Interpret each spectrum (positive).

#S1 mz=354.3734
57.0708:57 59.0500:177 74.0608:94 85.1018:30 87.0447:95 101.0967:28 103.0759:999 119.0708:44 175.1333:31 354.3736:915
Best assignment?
Low-mass fragments fit 103.0759 C5H11O2+, 87.0447 C4H7O2+, 74.0608 C3H8NO+, 59.0500 C3H7O+. Retention 19.3 min.

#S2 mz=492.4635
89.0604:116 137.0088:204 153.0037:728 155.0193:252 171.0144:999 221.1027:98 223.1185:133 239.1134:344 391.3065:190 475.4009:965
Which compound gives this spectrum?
Low-mass fragments fit 89.0604 C4H9O2+. Retention 19.2 min.

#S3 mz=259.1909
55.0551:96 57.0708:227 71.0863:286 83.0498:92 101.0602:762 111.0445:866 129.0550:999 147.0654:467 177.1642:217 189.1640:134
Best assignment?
Peaks explained: 129.0550 C6H9O3+, 111.0445 C6H7O2+. Likely Mono(2-ethylhexyl) adipate, CCCCC(CC)COC(=O)CCCCC(=O)O or a close isomer (C14H26O4, [M+H]+). Likely class: Fatty Acyls. (p = 0.82). Retention 19.2 min.
Possible structures for C14H26O4 [M+H]+ (probability): Mono(2-ethylhexyl) adipate, CCCCC(CC)COC(=O)CCCCC(=O)O 0.23; Diisobutyl adipate, CC(C)COC(=O)CCCCC(=O)OCC(C)C 0.04; none of these 0.73

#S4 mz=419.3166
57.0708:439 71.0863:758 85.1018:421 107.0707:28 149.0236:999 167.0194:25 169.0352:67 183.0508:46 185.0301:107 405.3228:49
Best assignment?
Candidate ion formulas, none certain: C26H43O4+, score 0.89. Top candidate: [M+H]+ of C26H42O4. Assuming C26H43O4+: assigned ions: 149.0236 C8H5O3+, 85.1018 C6H13+, 71.0863 C5H11+, 57.0708 C4H9+. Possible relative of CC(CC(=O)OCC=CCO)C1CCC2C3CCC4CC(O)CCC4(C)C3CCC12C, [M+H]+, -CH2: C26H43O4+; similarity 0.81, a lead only. Retention 19.3 min.

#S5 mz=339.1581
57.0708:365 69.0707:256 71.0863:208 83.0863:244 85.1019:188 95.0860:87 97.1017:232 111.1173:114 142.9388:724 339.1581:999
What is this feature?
Low-mass fragments fit 111.1173 C8H15+, 97.1017 C7H13+, 95.0860 C7H11+, 85.1019 C6H13+, 83.0863 C6H11+, 71.0863 C5H11+, 69.0707 C5H9+, 57.0708 C4H9+. Retention 19.1 min.

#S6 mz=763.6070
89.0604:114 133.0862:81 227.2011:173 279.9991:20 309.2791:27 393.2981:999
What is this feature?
Likely Di(2-ethylhexyl) adipate, CCCCC(CC)COC(=O)CCCCC(=O)OCC(CC)CCCC (C22H42O4, [2M+Na]+). Likely class: Fatty Acyls. This ion alone may not settle the call. (p = 0.85). Retention 19.3 min.

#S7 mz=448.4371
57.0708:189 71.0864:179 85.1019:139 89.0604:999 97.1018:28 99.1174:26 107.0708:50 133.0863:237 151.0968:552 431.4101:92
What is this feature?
Assigned ions: 151.0968 C6H15O4+, 85.1019 C6H13+, 71.0864 C5H11+, 57.0708 C4H9+. C26H58NO4+; most likely C26H54O4 as [M+NH4]+. No structure assigned. Likely class: Organooxygen compounds. (p = 0.89). Retention 19.3 min.
Possible structures for C26H54O4 [M+NH4]+ (probability): 2-[2-(2-icosoxyethoxy)ethoxy]ethanol, CCCCCCCCCCCCCCCCCCCCOCCOCCOCCO 0.49; 1-[2-[2-(2-decoxyethoxy)ethoxy]ethoxy]decane, CCCCCCCCCCOCCOCCOCCOCCCCCCCCCC 0.07; CC(C)CCCC(C)CCOCCOCCOCCOCCC(C)CCCC(C)C 0.05; CC(C)CCCC(C)CCCC(C)CCCC(C)CCOCCOCCOCCO 0.05; none of these 0.34

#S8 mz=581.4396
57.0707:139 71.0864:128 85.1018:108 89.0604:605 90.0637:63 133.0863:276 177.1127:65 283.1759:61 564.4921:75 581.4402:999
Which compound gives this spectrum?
Low-mass fragments fit 133.0863 C6H13O3+, 89.0604 C4H9O2+, 85.1018 C6H13+, 71.0864 C5H11+, 57.0707 C4H9+. Candidate ion formulas, none certain: C32H62NaO7+, score 0.24. Retention 19.2 min.

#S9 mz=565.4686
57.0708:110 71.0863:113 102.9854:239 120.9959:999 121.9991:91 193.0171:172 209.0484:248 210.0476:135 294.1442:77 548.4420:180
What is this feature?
Neutral losses: NH3 to 548.4420. Low-mass fragments fit 71.0863 C5H11+. Retention 19.2 min.

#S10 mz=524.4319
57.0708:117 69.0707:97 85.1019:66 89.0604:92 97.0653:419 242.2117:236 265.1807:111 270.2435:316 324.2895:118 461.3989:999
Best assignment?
Tentative composition C31H58NO5+. (p = 0.70). Retention 19.3 min.
Possible structures for C31H57NO5 [M+H]+ (probability): CCCCCCCCCCCCCC(CC1OC(=O)C1CCCCCC)OC(=O)C(CC(C)C)NC=O 0.11; CCCCCCCCCCCC(CC1OC(=O)C1CCCCCCCC)OC(=O)C(CC(C)C)NC=O 0.04; none of these 0.85

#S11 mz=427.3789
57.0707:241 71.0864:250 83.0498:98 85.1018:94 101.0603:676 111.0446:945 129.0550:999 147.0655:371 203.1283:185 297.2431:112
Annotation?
Assigned ions: 147.0655 C6H11O4+, 129.0550 C6H9O3+, 111.0446 C6H7O2+, 101.0603 C5H9O2+. C26H51O4+; most likely C26H50O4 as [M+H]+. No structure assigned. Likely class: Fatty Acyls. (p = 0.95). Retention 19.3 min.
Possible structures for C26H50O4 [M+H]+ (probability): bis(8-methylnonyl) hexanedioate, CC(C)CCCCCCCOC(=O)CCCCC(=O)OCCCCCCCC(C)C 0.07; didecyl hexanedioate, CCCCCCCCCCOC(=O)CCCCC(=O)OCCCCCCCCCC 0.03; none of these 0.90

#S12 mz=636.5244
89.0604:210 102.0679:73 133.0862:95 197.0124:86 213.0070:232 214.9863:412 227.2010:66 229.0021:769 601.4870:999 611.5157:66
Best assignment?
Neutral losses: H2O + NH3 to 601.4870. Low-mass fragments fit 133.0862 C6H13O3+, 89.0604 C4H9O2+. Retention 19.3 min.

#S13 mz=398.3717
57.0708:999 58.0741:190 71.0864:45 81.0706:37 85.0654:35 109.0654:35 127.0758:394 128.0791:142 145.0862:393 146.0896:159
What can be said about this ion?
Low-mass fragments fit 145.0862 C7H13O3+, 127.0758 C7H11O2+, 57.0708 C4H9+. Retention 19.3 min.

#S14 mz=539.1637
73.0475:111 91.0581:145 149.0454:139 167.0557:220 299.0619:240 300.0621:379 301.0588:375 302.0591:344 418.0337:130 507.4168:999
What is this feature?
Low-mass fragments fit 149.0454 C5H9O5+. Retention 19.1 min.

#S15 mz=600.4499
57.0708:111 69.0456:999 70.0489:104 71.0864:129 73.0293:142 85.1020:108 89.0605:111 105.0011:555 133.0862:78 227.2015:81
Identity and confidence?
Low-mass fragments fit 133.0862 C6H13O3+, 89.0605 C4H9O2+, 85.1020 C6H13+, 73.0293 C3H5O2+, 71.0864 C5H11+, 69.0456 C3H5N2+, 57.0708 C4H9+. Retention 19.1 min.

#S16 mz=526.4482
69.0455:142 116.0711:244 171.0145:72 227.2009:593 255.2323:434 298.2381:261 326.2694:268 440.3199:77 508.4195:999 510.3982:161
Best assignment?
Low-mass fragments fit 116.0711 C5H10NO2+, 69.0455 C3H5N2+. Retention 19.4 min.

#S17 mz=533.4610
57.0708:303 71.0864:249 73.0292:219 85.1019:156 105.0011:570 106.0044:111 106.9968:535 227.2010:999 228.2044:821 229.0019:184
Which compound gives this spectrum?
Low-mass fragments fit 85.1019 C6H13+, 73.0292 C3H5O2+, 71.0864 C5H11+, 57.0708 C4H9+. Retention 19.3 min.

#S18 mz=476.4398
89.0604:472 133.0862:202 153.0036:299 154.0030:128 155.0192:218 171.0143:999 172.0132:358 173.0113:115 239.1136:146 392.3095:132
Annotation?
Low-mass fragments fit 133.0862 C6H13O3+, 89.0604 C4H9O2+. Retention 19.2 min.

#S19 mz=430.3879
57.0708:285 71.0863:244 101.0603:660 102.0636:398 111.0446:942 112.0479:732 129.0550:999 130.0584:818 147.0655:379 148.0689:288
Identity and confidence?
Low-mass fragments fit 129.0550 C6H9O3+, 111.0446 C6H7O2+, 101.0603 C5H9O2+, 71.0863 C5H11+, 57.0708 C4H9+. Retention 19.5 min.

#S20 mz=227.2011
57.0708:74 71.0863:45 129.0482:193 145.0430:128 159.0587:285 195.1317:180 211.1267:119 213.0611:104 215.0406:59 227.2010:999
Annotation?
Tentative composition C14H27O2+. The call may need more than this one scan. Retention 19.4 min.

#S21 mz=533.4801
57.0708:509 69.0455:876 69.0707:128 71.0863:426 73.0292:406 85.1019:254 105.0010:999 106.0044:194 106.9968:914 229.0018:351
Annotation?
Low-mass fragments fit 85.1019 C6H13+, 73.0292 C3H5O2+, 71.0863 C5H11+, 69.0707 C5H9+, 69.0455 C3H5N2+, 57.0708 C4H9+. Retention 19.2 min.

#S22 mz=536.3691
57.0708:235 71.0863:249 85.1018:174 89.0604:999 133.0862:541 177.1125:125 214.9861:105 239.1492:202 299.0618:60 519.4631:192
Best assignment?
Low-mass fragments fit 133.0862 C6H13O3+, 89.0604 C4H9O2+, 85.1018 C6H13+, 71.0863 C5H11+, 57.0708 C4H9+. Retention 19.3 min.

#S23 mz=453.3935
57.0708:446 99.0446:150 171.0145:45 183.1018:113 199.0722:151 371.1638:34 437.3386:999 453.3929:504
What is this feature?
Low-mass fragments fit 99.0446 C5H7O2+, 57.0708 C4H9+. Retention 19.1 min.

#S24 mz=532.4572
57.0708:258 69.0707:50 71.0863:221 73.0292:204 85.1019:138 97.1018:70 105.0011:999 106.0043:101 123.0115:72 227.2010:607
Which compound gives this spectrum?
Low-mass fragments fit 97.1018 C7H13+, 85.1019 C6H13+, 73.0292 C3H5O2+, 71.0863 C5H11+, 57.0708 C4H9+. Retention 19.3 min.

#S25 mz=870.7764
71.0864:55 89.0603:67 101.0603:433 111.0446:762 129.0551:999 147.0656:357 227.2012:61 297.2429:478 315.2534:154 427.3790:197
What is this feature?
Low-mass fragments fit 129.0551 C6H9O3+, 111.0446 C6H7O2+, 101.0603 C5H9O2+, 89.0603 C4H9O2+, 71.0864 C5H11+. Retention 19.4 min.

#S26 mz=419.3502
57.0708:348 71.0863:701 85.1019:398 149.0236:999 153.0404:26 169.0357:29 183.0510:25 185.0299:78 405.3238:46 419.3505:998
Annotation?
Tentative composition C25H48NaO3+. This ion alone may not settle the call. (p = 0.77). Retention 19.3 min.

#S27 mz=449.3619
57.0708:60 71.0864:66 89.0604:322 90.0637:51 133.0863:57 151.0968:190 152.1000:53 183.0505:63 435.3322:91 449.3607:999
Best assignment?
Low-mass fragments fit 133.0863 C6H13O3+, 89.0604 C4H9O2+, 71.0864 C5H11+, 57.0708 C4H9+. Retention 19.4 min.

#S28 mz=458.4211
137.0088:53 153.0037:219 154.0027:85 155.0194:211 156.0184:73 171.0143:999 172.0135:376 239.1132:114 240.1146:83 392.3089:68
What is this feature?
Ion formula C27H56NO4+; adduct and structure open. This ion alone may not settle the call. Some main peaks are unassigned, so the spectrum may be mixed. Retention 19.3 min.

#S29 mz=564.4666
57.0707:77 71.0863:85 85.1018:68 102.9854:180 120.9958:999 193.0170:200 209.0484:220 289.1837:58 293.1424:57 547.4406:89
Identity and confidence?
Low-mass fragments fit 85.1018 C6H13+, 71.0863 C5H11+, 57.0707 C4H9+. Candidate ion formulas, none certain: C31H66NO5S+, score 0.13. Retention 19.2 min.

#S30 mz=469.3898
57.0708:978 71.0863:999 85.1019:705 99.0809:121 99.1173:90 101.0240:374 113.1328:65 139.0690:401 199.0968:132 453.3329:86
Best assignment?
Fragment formulas: 71.0863 C5H11+, 57.0708 C4H9+. Tentative composition C28H53O5+. (p = 0.80). Retention 19.2 min.

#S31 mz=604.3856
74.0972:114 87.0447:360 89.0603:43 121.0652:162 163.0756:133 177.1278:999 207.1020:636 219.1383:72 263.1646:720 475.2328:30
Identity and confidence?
Peaks explained: 263.1646 C16H23O3+, 177.1278 C12H17O+. Likely Cc1cc(CCC(=O)OCCOCCOCCOC(=O)CCc2cc(C)c(O)c(C(C)(C)C)c2)cc(C(C)(C)C)c1O (C34H50O8, [M+NH4]+). Likely class: Benzene and substituted derivatives. (p = 0.72). Retention 19.2 min.
Possible structures for C34H50O8 [M+NH4]+ (probability): Cc1cc(CCC(=O)OCCOCCOCCOC(=O)CCc2cc(C)c(O)c(C(C)(C)C)c2)cc(C(C)(C)C)c1O 0.72; none of these 0.28

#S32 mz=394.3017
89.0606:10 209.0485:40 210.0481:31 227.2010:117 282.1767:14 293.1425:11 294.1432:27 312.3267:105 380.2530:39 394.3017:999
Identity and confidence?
Low-mass fragments fit 89.0606 C4H9O2+. Retention 19.2 min.

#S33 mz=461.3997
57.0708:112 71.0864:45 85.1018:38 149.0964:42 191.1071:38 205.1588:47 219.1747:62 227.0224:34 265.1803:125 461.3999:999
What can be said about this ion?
Peaks explained: 265.1803 C16H25O3+, 219.1747 C15H23O+, 205.1588 C14H21O+, 149.0964 C10H13O+, 71.0864 C5H11+, 57.0708 C4H9+. Tentative composition C30H53O3+. (p = 0.89). Retention 19.2 min.

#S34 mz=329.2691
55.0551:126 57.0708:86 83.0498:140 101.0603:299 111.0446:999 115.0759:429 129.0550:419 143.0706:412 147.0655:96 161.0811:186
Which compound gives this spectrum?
Peaks explained: 129.0550 C6H9O3+, 115.0759 C6H11O2+, 111.0446 C6H7O2+. [M+H]+ of C19H36O4; a weak lead is 6-O-dodecyl 1-O-methyl hexanedioate, CCCCCCCCCCCCOC(=O)CCCCC(=O)OC or something close to it. Likely class: Fatty Acyls. (p = 0.62). Retention 19.4 min.
Possible structures for C19H36O4 [M+H]+ (probability): 6-O-dodecyl 1-O-methyl hexanedioate, CCCCCCCCCCCCOC(=O)CCCCC(=O)OC 0.62; 7-dodecoxy-7-oxoheptanoic acid, CCCCCCCCCCCCOC(=O)CCCCCC(=O)O 0.08; none of these 0.30

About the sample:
MS platform: Q Exactive
Run type: blank
Project: Tiny Earth JGI strains Batch 1
